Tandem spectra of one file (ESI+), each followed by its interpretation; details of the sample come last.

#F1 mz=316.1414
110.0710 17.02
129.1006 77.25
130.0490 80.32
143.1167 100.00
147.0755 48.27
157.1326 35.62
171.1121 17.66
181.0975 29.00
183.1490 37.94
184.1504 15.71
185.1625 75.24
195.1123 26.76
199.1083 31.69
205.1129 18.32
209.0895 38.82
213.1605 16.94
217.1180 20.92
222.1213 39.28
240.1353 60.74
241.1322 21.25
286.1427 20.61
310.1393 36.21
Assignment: Fragments with one fitting formula: 157.1326 C8H17N2O+, 130.0490 C5H8NO3+. RT = 1.9 min

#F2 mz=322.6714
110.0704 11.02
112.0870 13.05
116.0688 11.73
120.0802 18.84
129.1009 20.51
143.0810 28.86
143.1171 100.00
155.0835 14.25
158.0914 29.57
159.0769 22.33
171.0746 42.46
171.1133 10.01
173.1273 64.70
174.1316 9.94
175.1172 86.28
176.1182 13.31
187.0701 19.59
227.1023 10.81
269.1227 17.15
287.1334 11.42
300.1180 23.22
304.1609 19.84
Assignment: Fragments with one fitting formula: 120.0802 C8H10N+, 116.0688 C5H10NO2+. Commonly read as 120.0802 (phenylalanine immonium), though other structures fit. RT = 2.2 min

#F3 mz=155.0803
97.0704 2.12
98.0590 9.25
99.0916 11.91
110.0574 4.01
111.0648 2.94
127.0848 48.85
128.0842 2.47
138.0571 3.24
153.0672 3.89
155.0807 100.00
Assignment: [M+H]+ of C7H10N2O2; probably Cyclo-prolylglycine, O=C1NCC(=O)N2CCCC12 or a near isomer. Class: Carboxylic acids and derivatives. Estimated probability 0.87. RT = 2.1 min.
Annotated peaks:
- 98.0590 C5H8NO+ (loss of C2H3NO)
- 99.0916 C5H11N2+ (loss of C2O2)
- 127.0848 C6H11N2O+ (loss of CO)
- 155.0807 precursor
Structure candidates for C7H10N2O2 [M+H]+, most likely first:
- Cyclo-prolylglycine, O=C1NCC(=O)N2CCCC12, p=87%
- 1-prop-2-enylpiperazine-2,5-dione, C=CCN1CC(=O)NCC1=O, p=4%
- not listed, p=9%

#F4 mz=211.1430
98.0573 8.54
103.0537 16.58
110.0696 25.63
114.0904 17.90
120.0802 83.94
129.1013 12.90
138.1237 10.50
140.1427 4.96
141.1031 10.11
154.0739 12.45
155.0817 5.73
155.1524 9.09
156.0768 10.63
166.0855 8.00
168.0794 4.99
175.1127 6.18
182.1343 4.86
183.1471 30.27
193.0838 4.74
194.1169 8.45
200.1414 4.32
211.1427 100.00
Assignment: Tentative composition C11H19N2O2+. Estimated probability 0.84. RT = 2.4 min.
Annotated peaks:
- 103.0537 C8H7+ (loss of C3H12N2O2)
- 114.0904 C6H12NO+ (loss of C5H7NO)
- 120.0802 C8H10N+ (loss of C3H9NO2)
- 129.1013 C6H13N2O+ (loss of C5H6O)
- 140.1427 C9H18N+ (loss of C2HNO2)
- 155.1524 C9H19N2+ (loss of C2O2)
- 166.0855 C9H12NO2+ (loss of C2H7N)
- 183.1471 C10H19N2O+ (loss of CO)
- 194.1169 C11H16NO2+ (loss of NH3)
- 211.1427 precursor

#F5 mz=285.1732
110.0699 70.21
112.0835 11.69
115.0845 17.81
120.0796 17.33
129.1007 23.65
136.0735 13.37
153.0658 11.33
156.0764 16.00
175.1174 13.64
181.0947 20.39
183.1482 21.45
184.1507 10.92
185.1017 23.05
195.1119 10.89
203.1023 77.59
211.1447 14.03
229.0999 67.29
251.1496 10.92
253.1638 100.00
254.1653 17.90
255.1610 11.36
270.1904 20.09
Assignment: Precursor loses CH2O to 255.1610. Fragments with one fitting formula: 120.0796 C8H10N+, 115.0845 C5H11N2O+. Commonly read as 120.0796 (phenylalanine immonium), though other structures fit. RT = 2.0 min

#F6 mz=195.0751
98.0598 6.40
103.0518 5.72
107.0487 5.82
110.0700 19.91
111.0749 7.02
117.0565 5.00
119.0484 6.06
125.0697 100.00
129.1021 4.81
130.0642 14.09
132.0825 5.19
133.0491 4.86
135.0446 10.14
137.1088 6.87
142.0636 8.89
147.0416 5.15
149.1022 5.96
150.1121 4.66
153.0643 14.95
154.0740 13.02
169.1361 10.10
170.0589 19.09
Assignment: Likely formula C9H10N2O3 ([M+H]+, ion C9H11N2O3+). A better scan would help confirm this. Estimated probability 0.79. RT = 2.0 min.
Annotated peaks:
- 98.0598 C5H8NO+ (loss of C4H3NO2)
- 107.0487 C7H7O+ (loss of C2H4N2O2)
- 119.0484 C8H7O+ (loss of CH4N2O2)
- 125.0697 C6H9N2O+ (loss of C3H2O2)
- 153.0643 C7H9N2O2+ (loss of C2H2O)

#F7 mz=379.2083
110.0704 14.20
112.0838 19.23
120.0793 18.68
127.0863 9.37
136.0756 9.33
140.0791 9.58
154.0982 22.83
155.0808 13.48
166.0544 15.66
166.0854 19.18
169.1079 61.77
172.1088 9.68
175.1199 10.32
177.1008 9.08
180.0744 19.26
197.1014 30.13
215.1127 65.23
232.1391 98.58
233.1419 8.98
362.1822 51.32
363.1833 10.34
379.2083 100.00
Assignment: [M+H]+ of C17H26N6O4; probably Arg-Gly-Phe, NC(N)=NCCCC(N)C(=O)NCC(=O)NC(Cc1ccccc1)C(=O)O or a near isomer. Class: Polypeptides. Estimated probability 0.72. RT = 2.2 min.
Annotated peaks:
- 110.0704 C5H8N3+
- 120.0793 C8H10N+
- 127.0863 C6H11N2O+
- 155.0808 C7H11N2O2+
- 166.0854 C9H12NO2+
- 177.1008 C10H13N2O+
- 180.0744 C8H10N3O2+ (loss of C9H17N3O2)
- 197.1014 C8H13N4O2+ (loss of C9H14N2O2)
- 215.1127 C8H15N4O3+ (loss of C9H12N2O)
- 232.1391 C8H18N5O3+ (loss of C9H9NO)
- 379.2083 precursor
Structure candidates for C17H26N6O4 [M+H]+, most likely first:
- Arg-Gly-Phe, NC(N)=NCCCC(N)C(=O)NCC(=O)NC(Cc1ccccc1)C(=O)O, p=72%
- not listed, p=28%

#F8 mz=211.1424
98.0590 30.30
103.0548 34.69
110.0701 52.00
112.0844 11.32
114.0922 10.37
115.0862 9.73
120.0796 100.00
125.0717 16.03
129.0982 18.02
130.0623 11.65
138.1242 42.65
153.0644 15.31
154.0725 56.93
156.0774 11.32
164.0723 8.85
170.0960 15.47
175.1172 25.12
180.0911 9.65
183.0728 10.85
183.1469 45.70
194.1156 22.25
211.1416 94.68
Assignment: Tentative composition C11H19N2O2+. Estimated probability 0.68. RT = 2.4 min.
Annotated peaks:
- 98.0590 C5H8NO+ (loss of C6H11NO)
- 115.0862 C5H11N2O+ (loss of C6H8O)
- 120.0796 C8H10N+ (loss of C3H9NO2)
- 153.0644 C7H9N2O2+ (loss of C4H10)
- 154.0725 C7H10N2O2+•
- 183.1469 C10H19N2O+ (loss of CO)
- 194.1156 C11H16NO2+ (loss of NH3)
- 211.1416 precursor
Structure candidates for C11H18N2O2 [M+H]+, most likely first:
- Cyclo(proline-leucine), CC(C)CC1NC(=O)C2CCCN2C1=O, p=26%
- not listed, p=74%

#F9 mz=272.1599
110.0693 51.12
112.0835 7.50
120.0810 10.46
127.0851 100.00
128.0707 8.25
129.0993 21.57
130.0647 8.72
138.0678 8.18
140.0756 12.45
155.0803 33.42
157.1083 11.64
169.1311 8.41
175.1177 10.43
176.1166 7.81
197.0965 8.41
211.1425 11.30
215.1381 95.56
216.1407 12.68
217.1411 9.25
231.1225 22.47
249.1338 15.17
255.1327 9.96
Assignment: Tentatively Gly-Pro-Val, CC(C)C(NC(=O)C1CCCN1C(=O)CN)C(=O)O or a related isomer (C12H21N3O4, [M+H]+). Estimated probability 0.60. RT = 1.9 min.
Annotated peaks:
- 110.0693 C5H8N3+ (loss of C7H14O4)
- 127.0851 C6H11N2O+ (loss of C6H11NO3)
- 130.0647 C9H8N+ (loss of C3H14N2O4)
- 155.0803 C7H11N2O2+ (loss of C5H11NO2)
- 169.1311 C9H17N2O+ (loss of C3H5NO3)
- 176.1166 C10H14N3+ (loss of C2H8O4)
- 211.1425 C11H19N2O2+ (loss of CH3NO2)
- 215.1381 C10H19N2O3+ (loss of C2H3NO)
- 255.1327 C12H19N2O4+ (loss of NH3)
Structure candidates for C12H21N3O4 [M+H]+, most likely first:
- Gly-Pro-Val, CC(C)C(NC(=O)C1CCCN1C(=O)CN)C(=O)O, p=60%
- not listed, p=40%

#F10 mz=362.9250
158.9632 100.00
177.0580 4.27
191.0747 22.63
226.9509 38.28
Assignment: Reads as salt cluster ion (C5HO6F6Na4+). Estimated probability 0.96. RT = 0.9 min

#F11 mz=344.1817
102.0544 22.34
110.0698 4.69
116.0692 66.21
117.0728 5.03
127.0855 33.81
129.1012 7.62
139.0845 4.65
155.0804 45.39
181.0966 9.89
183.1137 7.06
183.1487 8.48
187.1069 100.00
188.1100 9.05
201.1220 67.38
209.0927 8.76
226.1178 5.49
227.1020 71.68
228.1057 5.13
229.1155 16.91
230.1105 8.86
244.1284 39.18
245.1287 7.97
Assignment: Tentative composition C15H26N3O6+. Estimated probability 0.87. RT = 2.1 min.
Annotated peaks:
- 102.0544 C4H8NO2+
- 110.0698 C5H8N3+
- 116.0692 C5H10NO2+
- 127.0855 C6H11N2O+
- 129.1012 C6H13N2O+
- 139.0845 C7H11N2O+
- 155.0804 C7H11N2O2+ (loss of C8H15NO4)
- 181.0966 C9H13N2O2+ (loss of C6H13NO4)
- 183.1487 C10H19N2O+ (loss of C5H7NO5)
- 187.1069 C8H15N2O3+ (loss of C7H11NO3)
- 201.1220 C9H17N2O3+ (loss of C6H9NO3)
- 227.1020 C10H15N2O4+ (loss of C5H11NO2)
- 229.1155 C10H17N2O4+ (loss of C5H9NO2)
- 230.1105 C9H16N3O4+ (loss of C6H10O2)

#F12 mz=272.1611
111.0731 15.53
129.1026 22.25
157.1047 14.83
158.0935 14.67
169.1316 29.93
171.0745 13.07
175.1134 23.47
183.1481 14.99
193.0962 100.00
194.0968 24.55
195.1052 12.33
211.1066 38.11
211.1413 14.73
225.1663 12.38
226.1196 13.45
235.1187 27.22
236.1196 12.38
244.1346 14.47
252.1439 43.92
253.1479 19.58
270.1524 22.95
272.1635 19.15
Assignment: No confident match or formula. RT = 1.6 min

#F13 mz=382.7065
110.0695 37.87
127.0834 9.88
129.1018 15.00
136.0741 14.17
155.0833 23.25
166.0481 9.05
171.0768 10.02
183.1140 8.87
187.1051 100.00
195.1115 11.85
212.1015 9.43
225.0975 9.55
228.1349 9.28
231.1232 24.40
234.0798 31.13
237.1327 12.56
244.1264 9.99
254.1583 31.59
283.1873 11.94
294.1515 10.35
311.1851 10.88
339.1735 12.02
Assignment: Fragments with one fitting formula: 129.1018 C6H13N2O+. RT = 2.0 min

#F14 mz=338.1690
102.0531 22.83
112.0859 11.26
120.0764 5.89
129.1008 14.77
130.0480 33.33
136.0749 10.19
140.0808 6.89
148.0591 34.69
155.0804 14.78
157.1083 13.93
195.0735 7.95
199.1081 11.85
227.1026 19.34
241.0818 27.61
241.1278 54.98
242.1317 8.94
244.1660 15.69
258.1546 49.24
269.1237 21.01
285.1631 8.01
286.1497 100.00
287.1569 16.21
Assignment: Ranked ion formulas (unconfirmed): C16H24N3O5+ (94% of fragment height). Fragments with one fitting formula: 136.0749 C8H10NO+, 102.0531 C4H8NO2+. RT = 2.1 min

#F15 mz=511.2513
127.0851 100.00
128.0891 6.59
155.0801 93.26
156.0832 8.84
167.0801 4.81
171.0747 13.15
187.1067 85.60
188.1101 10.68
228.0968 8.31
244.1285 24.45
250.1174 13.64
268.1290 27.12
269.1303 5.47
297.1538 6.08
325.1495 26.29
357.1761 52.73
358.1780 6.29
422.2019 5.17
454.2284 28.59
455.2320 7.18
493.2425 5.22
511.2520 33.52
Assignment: Tentatively CC(NC(=O)C1CCCN1C(=O)CNC(=O)C1CC(O)CN1C(=O)C1CCCN1C(=O)CN)C(=O)O or a related isomer (C22H34N6O8, [M+H]+). Class: Polypeptides. Estimated probability 0.57. RT = 1.8 min.
Annotated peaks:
- 127.0851 C6H11N2O+
- 155.0801 C7H11N2O2+
- 167.0801 C8H11N2O2+
- 171.0747 C7H11N2O3+
- 187.1067 C8H15N2O3+
- 228.0968 C9H14N3O4+
- 297.1538 C13H21N4O4+
- 454.2284 C20H32N5O7+ (loss of C2H3NO)
- 511.2520 precursor
Structure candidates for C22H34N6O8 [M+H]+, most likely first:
- CC(NC(=O)C1CCCN1C(=O)CNC(=O)C1CC(O)CN1C(=O)C1CCCN1C(=O)CN)C(=O)O, p=57%
- not listed, p=43%

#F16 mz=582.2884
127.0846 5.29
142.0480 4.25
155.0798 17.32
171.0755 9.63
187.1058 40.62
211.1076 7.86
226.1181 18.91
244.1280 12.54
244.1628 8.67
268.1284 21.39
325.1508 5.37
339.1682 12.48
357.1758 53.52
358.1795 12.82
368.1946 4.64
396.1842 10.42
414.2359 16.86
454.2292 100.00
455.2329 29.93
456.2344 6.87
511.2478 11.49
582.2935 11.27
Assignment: Likely formula C25H39N7O9 ([M+H]+, ion C25H40N7O9+). Estimated probability 0.76. RT = 2.4 min.
Annotated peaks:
- 127.0846 C6H11N2O+
- 142.0480 C6H8NO3+
- 155.0798 C7H11N2O2+
- 171.0755 C7H11N2O3+
- 187.1058 C8H15N2O3+
- 244.1628 C11H22N3O3+
- 325.1508 C19H21N2O3+
- 339.1682 C20H23N2O3+
- 368.1946 C21H26N3O3+
- 396.1842 C17H26N5O6+ (loss of C8H14N2O3)
- 511.2478 C22H35N6O8+ (loss of C3H5NO)
Structure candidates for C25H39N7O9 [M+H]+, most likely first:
- CC(N)C(=O)NCC(=O)N1CCCC1C(=O)N1CC(O)CC1C(=O)NCC(=O)N1CCCC1C(=O)NC(C)C(=O)O (in silico), p=16%
- not listed, p=84%

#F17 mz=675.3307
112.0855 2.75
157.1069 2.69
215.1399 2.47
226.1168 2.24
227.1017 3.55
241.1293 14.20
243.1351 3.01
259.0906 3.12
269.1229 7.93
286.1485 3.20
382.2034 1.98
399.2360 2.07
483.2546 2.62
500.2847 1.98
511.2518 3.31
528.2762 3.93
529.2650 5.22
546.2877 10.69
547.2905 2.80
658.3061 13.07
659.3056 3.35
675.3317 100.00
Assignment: Precursor loses C5H7NO3 to 546.2877. RT = 2.1 min

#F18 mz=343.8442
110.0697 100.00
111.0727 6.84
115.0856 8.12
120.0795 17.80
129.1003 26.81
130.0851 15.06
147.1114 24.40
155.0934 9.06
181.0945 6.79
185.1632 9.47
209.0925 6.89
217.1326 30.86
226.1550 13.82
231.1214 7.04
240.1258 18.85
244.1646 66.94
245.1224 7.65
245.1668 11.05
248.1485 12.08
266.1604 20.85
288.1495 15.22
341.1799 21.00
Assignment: Fragments with one fitting formula: 120.0795 C8H10N+, 115.0856 C5H11N2O+, 110.0697 C5H8N3+. Commonly read as 120.0795 (phenylalanine immonium), 110.0697 (histidine immonium), though other structures fit. RT = 2.4 min

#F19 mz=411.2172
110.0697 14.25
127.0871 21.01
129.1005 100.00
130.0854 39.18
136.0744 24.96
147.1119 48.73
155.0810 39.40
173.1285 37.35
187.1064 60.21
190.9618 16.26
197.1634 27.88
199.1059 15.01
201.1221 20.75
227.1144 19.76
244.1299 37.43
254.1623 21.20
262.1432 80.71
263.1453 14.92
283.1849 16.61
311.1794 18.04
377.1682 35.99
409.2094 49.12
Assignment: Fragments with one fitting formula: 110.0697 C5H8N3+. RT = 2.1 min

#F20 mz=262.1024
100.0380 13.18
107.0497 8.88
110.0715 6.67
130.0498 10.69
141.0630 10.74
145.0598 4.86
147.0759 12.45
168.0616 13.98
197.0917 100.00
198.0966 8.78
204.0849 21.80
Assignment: Likely formula C9H15N3O6 ([M+H]+, ion C9H16N3O6+). RT = 1.5 min

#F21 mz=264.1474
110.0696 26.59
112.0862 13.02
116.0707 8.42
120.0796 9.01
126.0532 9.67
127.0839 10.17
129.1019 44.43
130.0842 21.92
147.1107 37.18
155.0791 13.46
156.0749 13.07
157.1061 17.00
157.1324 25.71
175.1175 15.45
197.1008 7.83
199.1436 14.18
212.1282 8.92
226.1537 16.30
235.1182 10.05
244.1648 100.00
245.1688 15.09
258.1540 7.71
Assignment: Fragments with one fitting formula: 147.1107 C6H15N2O2+, 129.1019 C6H13N2O+, 120.0796 C8H10N+, 110.0696 C5H8N3+. Commonly read as 110.0696 (histidine immonium), though other structures fit. RT = 2.0 min

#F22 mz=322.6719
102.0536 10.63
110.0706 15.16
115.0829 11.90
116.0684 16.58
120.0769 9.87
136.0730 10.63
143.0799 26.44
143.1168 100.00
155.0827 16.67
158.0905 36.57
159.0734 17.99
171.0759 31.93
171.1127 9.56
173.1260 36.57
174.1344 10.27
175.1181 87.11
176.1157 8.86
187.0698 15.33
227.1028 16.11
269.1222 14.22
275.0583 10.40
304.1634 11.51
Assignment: Fragments with one fitting formula: 116.0684 C5H10NO2+, 102.0536 C4H8NO2+. RT = 2.1 min

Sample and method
Sample origin: Staphylococcus aureus
Mass spectrometer: maXis
Study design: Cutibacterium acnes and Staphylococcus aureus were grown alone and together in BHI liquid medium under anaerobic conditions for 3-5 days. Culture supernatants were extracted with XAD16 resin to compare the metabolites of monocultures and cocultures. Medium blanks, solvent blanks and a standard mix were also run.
Strain: JE2
Method: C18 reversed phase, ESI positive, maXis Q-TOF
Material: culture supernatant XAD16 extract
Setting: anaerobic culture
Medium: BHI liquid medium
Treatment: monoculture
Study: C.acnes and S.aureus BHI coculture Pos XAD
